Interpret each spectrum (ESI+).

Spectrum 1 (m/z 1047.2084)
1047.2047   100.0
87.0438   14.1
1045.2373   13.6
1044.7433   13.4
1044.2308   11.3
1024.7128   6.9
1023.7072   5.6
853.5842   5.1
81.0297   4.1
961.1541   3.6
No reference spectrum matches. No formula scored well. By mass alone: 87.0438 C4H7O2+. RT 626 s.

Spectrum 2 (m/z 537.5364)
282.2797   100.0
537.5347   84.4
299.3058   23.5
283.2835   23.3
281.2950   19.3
Fragments: 299.3058 C18H39N2O+, 282.2797 C18H36NO+, 281.2950 C18H37N2+. Tentatively N-[2-(hexadecanoylamino)ethyl]hexadecanamide, CCCCCCCCCCCCCCCC(=O)NCCNC(=O)CCCCCCCCCCCCCCC or a related isomer (C34H68N2O2, [M+H]+). (p = 0.68). RT 627 s.
Possible structures for C34H68N2O2 [M+H]+ (probability): N-[2-(hexadecanoylamino)ethyl]hexadecanamide, CCCCCCCCCCCCCCCC(=O)NCCNC(=O)CCCCCCCCCCCCCCC 0.68; none of these 0.32

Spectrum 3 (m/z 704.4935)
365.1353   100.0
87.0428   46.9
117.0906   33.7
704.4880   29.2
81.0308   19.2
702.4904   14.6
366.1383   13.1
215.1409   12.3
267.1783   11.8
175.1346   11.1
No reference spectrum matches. No formula scored well. By mass alone: 117.0906 C6H13O2+. RT 627 s.

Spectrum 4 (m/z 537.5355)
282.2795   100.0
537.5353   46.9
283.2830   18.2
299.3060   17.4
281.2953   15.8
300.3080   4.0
Peaks explained: 299.3060 C18H39N2O+, 282.2795 C18H36NO+, 281.2953 C18H37N2+. Tentatively N-[2-(hexadecanoylamino)ethyl]hexadecanamide, CCCCCCCCCCCCCCCC(=O)NCCNC(=O)CCCCCCCCCCCCCCC or a related isomer (C34H68N2O2, [M+H]+). (p = 0.68). RT 628 s.
Possible structures for C34H68N2O2 [M+H]+ (probability): N-[2-(hexadecanoylamino)ethyl]hexadecanamide, CCCCCCCCCCCCCCCC(=O)NCCNC(=O)CCCCCCCCCCCCCCC 0.68; none of these 0.32

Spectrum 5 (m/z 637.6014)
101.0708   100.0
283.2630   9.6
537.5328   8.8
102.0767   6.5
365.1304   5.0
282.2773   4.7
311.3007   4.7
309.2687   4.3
Reads as inorganic or metal-containing ion. This scan alone may not settle the call. (p = 0.69). RT 628 s.

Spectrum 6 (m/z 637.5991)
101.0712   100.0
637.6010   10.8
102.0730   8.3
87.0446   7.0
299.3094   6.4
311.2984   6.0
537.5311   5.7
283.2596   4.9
Reads as inorganic or metal-containing ion. This scan alone may not settle the call. (p = 0.78). RT 629 s.

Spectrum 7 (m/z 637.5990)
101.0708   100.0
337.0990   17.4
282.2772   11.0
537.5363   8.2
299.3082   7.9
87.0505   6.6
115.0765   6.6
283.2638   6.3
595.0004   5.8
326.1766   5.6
Reads as inorganic or metal-containing ion. This scan alone may not settle the call. (p = 0.78). RT 630 s.

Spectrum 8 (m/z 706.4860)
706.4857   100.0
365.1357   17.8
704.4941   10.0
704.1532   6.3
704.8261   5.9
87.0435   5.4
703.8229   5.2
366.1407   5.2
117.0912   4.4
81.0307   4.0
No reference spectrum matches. No formula scored well. By mass alone: 117.0912 C6H13O2+, 87.0435 C4H7O2+. RT 631 s.

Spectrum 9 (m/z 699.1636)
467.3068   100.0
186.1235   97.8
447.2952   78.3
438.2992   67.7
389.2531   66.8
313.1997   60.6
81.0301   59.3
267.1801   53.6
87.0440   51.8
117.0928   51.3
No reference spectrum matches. No formula scored well. By mass alone: 87.0440 C4H7O2+. RT 633 s.

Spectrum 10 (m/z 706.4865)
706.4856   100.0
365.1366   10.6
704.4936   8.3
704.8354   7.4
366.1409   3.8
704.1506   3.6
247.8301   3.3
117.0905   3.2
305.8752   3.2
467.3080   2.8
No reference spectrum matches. No formula scored well. By mass alone: 117.0905 C6H13O2+. RT 634 s.

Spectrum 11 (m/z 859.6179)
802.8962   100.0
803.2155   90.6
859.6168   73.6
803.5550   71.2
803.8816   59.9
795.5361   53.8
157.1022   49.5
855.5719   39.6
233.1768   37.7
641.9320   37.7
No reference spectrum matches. No formula scored well. Mass differences fit C4H8 to 803.5550. RT 635 s.

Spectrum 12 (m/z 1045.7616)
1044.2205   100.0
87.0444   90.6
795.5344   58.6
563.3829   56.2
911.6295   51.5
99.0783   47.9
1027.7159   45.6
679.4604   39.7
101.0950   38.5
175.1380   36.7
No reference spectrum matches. No formula scored well. By mass alone: 87.0444 C4H7O2+. RT 637 s.

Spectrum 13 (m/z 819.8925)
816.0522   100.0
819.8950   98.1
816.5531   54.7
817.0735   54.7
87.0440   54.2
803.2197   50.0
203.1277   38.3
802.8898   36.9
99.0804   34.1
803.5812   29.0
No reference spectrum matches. No formula scored well. By mass alone: 99.0804 C6H11O+, 87.0440 C4H7O2+. RT 642 s.

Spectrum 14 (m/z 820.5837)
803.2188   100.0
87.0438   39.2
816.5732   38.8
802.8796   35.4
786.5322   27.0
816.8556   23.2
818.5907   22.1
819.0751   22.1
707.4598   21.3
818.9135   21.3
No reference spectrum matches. No formula scored well. By mass alone: 87.0438 C4H7O2+. RT 644 s.

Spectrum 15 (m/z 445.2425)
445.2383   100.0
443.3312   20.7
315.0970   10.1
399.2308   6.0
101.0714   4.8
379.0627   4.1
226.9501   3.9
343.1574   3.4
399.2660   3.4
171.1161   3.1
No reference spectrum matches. No formula scored well. By mass alone: 171.1161 C13H15+. RT 645 s.

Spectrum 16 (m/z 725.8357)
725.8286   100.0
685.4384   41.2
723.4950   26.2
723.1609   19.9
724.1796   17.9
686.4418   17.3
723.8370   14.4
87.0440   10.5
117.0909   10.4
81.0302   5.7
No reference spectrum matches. No formula scored well. By mass alone: 117.0909 C6H13O2+, 87.0440 C4H7O2+. RT 646 s.

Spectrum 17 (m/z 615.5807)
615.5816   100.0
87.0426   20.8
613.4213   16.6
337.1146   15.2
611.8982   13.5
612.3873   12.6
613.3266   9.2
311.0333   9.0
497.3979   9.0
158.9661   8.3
Best ion formula, uncertain: C38H76N2NaO2+. This ion alone may not settle the call. RT 647 s.

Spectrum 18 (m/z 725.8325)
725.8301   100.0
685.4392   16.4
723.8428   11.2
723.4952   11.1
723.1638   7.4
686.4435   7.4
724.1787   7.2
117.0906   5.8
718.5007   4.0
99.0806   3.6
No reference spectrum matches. No formula scored well. By mass alone: 117.0906 C6H13O2+, 99.0806 C6H11O+. RT 648 s.

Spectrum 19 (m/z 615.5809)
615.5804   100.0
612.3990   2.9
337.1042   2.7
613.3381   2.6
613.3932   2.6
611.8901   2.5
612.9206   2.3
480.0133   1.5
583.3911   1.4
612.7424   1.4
Best ion formula, uncertain: C38H76N2NaO2+. This ion alone may not settle the call. RT 650 s.

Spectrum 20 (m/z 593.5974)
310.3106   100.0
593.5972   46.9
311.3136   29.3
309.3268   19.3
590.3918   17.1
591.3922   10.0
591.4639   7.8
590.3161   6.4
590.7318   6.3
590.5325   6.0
Assigned ions: 310.3106 C20H40NO+, 309.3268 C20H41N2+. Tentatively CCCCCCCCCCCCCCCCCC(=O)NCCNC(=O)CCCCCCCCCCCCCCCCC or a related isomer (C38H76N2O2, [M+H]+). (p = 0.51). RT 650 s.
Possible structures for C38H76N2O2 [M+H]+ (probability): CCCCCCCCCCCCCCCCCC(=O)NCCNC(=O)CCCCCCCCCCCCCCCCC 0.51; CC(C)CCCCCCCCCCCCCCC(=O)NCCNC(=O)CCCCCCCCCCCCCCC(C)C 0.07; none of these 0.42

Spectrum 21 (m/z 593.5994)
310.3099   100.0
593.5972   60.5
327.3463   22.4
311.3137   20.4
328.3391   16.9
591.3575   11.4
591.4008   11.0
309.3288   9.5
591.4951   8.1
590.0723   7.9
Tentatively CCCCCCCCCCCCCCCCCC(=O)NCCNC(=O)CCCCCCCCCCCCCCCCC or a related isomer (C38H76N2O2, [M+H]+). This scan alone may not settle the call. (p = 0.61). RT 651 s.
Possible structures for C38H76N2O2 [M+H]+ (probability): CCCCCCCCCCCCCCCCCC(=O)NCCNC(=O)CCCCCCCCCCCCCCCCC 0.61; CC(C)CCCCCCCCCCCCCCC(=O)NCCNC(=O)CCCCCCCCCCCCCCC(C)C 0.07; none of these 0.32

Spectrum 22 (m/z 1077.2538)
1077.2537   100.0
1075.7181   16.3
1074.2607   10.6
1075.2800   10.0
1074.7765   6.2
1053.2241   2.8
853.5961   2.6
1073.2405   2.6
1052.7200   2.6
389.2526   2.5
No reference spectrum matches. No formula scored well. RT 653 s.

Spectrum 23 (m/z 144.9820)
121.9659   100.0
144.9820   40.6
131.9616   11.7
Reads as inorganic or metal-containing ion. (p = 0.80). RT 661 s.

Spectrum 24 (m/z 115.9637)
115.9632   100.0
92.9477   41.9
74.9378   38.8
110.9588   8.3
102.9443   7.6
Reads as inorganic or metal-containing ion. (p = 0.80). RT 664 s.

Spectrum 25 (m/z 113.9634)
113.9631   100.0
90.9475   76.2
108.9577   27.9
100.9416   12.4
Reads as inorganic or metal-containing ion. (p = 0.80). RT 666 s.

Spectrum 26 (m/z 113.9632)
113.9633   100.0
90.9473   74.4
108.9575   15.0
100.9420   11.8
Reads as inorganic or metal-containing ion. (p = 0.80). RT 668 s.

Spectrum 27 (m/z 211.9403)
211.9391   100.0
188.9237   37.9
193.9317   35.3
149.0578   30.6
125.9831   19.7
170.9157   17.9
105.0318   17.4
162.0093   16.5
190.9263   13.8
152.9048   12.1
Reads as inorganic or metal-containing ion. (p = 0.65). RT 668 s.

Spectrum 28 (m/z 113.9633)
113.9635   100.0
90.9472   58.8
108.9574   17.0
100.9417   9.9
Reads as inorganic or metal-containing ion. (p = 0.80). RT 668 s.

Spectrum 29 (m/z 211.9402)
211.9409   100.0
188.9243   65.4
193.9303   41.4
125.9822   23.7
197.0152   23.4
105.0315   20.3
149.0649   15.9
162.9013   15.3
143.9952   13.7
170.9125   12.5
Reads as inorganic or metal-containing ion. (p = 0.65). RT 669 s.

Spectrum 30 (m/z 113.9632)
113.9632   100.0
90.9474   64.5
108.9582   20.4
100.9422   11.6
Reads as inorganic or metal-containing ion. (p = 0.80). RT 669 s.

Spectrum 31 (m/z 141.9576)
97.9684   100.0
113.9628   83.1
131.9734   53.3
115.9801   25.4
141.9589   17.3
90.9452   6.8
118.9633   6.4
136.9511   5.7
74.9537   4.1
Reads as inorganic or metal-containing ion. (p = 0.80). RT 671 s.

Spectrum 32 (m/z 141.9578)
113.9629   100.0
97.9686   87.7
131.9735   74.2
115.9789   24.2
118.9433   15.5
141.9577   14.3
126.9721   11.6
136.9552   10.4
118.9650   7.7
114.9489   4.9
Reads as inorganic or metal-containing ion. (p = 0.80). RT 672 s.

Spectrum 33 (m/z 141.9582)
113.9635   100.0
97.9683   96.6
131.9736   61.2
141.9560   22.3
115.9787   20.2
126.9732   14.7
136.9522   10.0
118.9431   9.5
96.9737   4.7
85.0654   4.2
Reads as inorganic or metal-containing ion. (p = 0.80). RT 673 s.

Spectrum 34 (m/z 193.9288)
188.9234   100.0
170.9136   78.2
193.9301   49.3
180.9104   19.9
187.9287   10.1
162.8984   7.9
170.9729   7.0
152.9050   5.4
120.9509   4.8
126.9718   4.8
Reads as inorganic or metal-containing ion. (p = 0.80). RT 673 s.

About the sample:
Source: Homo sapiens
Acquired on: maXis
Material: feces
Data set: Danone fermentation study
Accession: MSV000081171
